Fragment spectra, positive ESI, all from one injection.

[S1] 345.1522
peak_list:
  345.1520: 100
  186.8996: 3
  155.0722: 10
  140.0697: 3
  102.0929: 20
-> Ion formula probably C14H26NaO8+. This ion alone may not settle the call. Retention time: 1.4 min.

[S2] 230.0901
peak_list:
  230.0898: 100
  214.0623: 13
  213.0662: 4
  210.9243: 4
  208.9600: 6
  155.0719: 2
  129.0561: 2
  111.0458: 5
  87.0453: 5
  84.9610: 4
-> Composition C10H13N3NaO2+; not identified further. This ion alone may not settle the call. Retention time: 1.4 min.

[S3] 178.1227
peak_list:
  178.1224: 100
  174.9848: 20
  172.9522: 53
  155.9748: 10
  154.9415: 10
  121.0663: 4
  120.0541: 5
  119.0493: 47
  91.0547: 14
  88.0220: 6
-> Composition C11H16NO+; not identified further. Retention time: 1.4 min.

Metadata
Organism: Homo sapiens
MS platform: Q Exactive
Study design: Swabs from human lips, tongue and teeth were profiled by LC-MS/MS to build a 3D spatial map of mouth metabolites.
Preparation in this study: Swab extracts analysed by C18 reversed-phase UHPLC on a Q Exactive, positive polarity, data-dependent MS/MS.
Material: mouth swab
Method: C18 RP-UHPLC, Q Exactive, positive mode
Title: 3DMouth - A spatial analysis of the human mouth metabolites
Keywords: Human, Swab, Mouth, Teeth
